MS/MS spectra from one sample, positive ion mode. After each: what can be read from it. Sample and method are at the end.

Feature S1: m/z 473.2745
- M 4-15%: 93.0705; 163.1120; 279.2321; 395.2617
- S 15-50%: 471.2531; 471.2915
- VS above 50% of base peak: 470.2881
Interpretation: Tentative composition C24H41O9+. This ion alone may not settle the call. Some main peaks are unassigned, so the spectrum may be mixed. RT 302 s.

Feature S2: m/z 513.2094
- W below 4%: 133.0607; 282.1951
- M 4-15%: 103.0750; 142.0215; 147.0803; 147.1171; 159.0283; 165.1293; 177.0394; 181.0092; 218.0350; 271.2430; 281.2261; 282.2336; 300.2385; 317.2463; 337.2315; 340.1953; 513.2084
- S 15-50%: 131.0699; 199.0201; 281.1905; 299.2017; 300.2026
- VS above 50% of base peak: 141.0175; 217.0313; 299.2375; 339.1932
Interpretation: Ion C26H34NaO9+, likely [M+Na]+ of C26H34O9; structure open. Estimated probability 0.80. RT 294 s.
Peaks: 103.0750 C5H11O2+; 131.0699 C6H11O3+; 141.0175 C6H5O4+; 147.0803 C10H11O+; 147.1171 C11H15+; 159.0283 C6H7O5+; 177.0394 C6H9O6+; 181.0092 C6H6NaO5+; 199.0201 C6H8NaO6+; 217.0313 C6H10NaO7+; 281.2261 C21H29+; 513.2084 C26H34NaO9+ (precursor)

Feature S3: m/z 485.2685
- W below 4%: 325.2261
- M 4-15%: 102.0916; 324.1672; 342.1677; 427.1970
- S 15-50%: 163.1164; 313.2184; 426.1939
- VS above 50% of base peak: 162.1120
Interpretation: Precursor loses C3H9N to 426.1939. Small ions: 162.1120 C7H16NO3+. RT 324 s.

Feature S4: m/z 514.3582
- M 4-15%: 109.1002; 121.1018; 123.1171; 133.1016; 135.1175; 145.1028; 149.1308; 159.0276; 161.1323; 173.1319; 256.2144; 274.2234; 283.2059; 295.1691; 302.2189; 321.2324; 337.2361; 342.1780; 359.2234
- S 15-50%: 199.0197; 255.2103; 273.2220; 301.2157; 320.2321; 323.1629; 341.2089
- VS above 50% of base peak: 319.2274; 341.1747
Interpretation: Small ions: 173.1319 C13H17+, 161.1323 C12H17+, 123.1171 C9H15+, 109.1002 C8H13+. RT 297 s.

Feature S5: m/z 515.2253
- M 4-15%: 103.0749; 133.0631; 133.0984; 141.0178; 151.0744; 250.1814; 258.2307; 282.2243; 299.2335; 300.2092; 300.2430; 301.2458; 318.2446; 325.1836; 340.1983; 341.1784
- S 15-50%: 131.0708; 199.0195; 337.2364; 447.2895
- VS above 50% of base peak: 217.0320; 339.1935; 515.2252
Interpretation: Ion C26H36NaO9+, likely [M+Na]+ of C26H36O9; structure open. Estimated probability 0.89. RT 295 s.
Peaks: 103.0749 C5H11O2+; 131.0708 C6H11O3+; 141.0178 C6H5O4+; 151.0744 C9H11O2+; 217.0320 C6H10NaO7+; 299.2335 C19H32NaO+; 325.1836 C14H29O8+; 337.2364 C20H33O4+; 339.1935 C22H27O3+; 341.1784 C14H29O9+; 515.2252 C26H36NaO9+ (precursor)

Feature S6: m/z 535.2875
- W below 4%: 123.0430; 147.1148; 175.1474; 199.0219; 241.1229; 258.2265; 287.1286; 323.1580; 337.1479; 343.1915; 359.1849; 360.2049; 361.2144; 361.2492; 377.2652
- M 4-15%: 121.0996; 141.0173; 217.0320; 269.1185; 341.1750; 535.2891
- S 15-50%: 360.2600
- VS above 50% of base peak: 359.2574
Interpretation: Ion C27H44NaO9+, likely [M+Na]+ of C27H44O9; structure open. Class: Steroids and steroid derivatives. This ion alone may not settle the call. Estimated probability 0.87. RT 283 s.
Peaks: 141.0173 C6H5O4+; 217.0320 C6H10NaO7+; 359.2574 C23H35O3+; 535.2891 C27H44NaO9+ (precursor)

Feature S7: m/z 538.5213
- W below 4%: 165.0868; 181.0852; 193.0833; 209.0770; 236.2363; 237.1083; 239.0886; 267.1168; 279.1191; 281.1358; 283.2815; 293.1421; 327.2012; 408.7884; 520.5139; 535.3089; 536.6086
- M 4-15%: 133.0850; 252.2680
- S 15-50%: 265.2714; 282.2811
- VS above 50% of base peak: 264.2682
Interpretation: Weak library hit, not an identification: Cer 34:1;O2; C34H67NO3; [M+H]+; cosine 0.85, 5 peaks. RT 639 s.

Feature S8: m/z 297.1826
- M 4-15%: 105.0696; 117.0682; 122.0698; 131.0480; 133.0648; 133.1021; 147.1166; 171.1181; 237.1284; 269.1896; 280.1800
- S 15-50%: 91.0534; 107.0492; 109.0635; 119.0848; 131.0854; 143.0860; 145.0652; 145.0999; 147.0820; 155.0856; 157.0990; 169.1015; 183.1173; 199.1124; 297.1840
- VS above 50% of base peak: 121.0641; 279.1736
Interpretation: Small ions: 147.1166 C11H15+, 131.0854 C10H11+, 121.0641 C8H9O+, 119.0848 C9H11+, 107.0492 C7H7O+, 105.0696 C8H9+, 91.0534 C7H7+. Commonly read as 91.0534 (benzyl or tropylium), though other structures fit. RT 292 s.

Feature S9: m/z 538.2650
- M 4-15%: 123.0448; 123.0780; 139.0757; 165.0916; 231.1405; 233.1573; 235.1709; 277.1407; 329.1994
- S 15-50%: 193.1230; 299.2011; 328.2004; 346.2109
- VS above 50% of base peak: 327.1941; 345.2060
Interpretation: Tentative composition C27H40NO10+. This ion alone may not settle the call. Estimated probability 0.89. RT 345 s.
Peaks: 139.0757 C8H11O2+; 327.1941 C21H27O3+; 345.2060 C21H29O4+

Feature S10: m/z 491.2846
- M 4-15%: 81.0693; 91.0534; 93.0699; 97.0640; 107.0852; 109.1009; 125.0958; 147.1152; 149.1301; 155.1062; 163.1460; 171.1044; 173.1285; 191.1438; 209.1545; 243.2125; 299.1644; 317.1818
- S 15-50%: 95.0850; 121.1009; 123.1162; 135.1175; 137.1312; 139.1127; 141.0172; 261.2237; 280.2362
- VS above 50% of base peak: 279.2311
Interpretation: Ion C24H43O10+, likely [M+H]+ of C24H42O10; structure open. Class: Fatty Acyls. This scan alone may not settle the call. Estimated probability 0.81. RT 308 s.
Peaks: 81.0693 C6H9+; 91.0534 C7H7+; 93.0699 C7H9+; 95.0850 C7H11+; 97.0640 C6H9O+; 107.0852 C8H11+; 109.1009 C8H13+; 121.1009 C9H13+; 123.1162 C9H15+; 125.0958 C8H13O+; 137.1312 C10H17+; 141.0172 C6H5O4+; 155.1062 C9H15O2+; 279.2311 C18H31O2+
Ranked candidates for C24H42O10 [M+H]+: 9-Hydroxy-10-O-glucuronoside-12Z-octadecenoate, CCCCCC=CCC(OC1OC(C(=O)O)C(O)C(O)C1O)C(O)CCCCCCCC(=O)O 0.08; 12-Hydroxy-13-O-glucuronoside-octadec-9Z-enoate, CCCCCC(O)C(CC=CCCCCCCCC(=O)O)OC1OC(C(=O)O)C(O)C(O)C1O 0.07; 12-O-Glucuronoside-13-hydroxyoctadec-9Z-enoate, CCCCCC(OC1OC(C(=O)O)C(O)C(O)C1O)C(O)CC=CCCCCCCCC(=O)O 0.06; none of these 0.79

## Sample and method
Species: Homo sapiens
Instrument: maXis
Sample: treatment: storage in fridge for 24 hours; material: urine
Data set: Urine Storage Study 5.16.22
